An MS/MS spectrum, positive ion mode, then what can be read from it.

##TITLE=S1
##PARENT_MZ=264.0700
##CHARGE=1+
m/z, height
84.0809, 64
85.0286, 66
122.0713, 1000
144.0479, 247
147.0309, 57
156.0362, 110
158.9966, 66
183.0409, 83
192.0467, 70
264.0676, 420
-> Low-mass fragments fit 85.0286 C4H5O2+, 84.0809 C5H10N+. tR 0.3 min.

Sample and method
Source: Rattus norvegicus
Acquired on: Q Exactive
Study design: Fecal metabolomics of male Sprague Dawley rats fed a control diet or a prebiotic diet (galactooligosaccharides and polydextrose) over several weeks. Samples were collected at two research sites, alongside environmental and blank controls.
Material: feces
Dataset: ONR RatStudy
Tags: Sleep Deprivation
Repository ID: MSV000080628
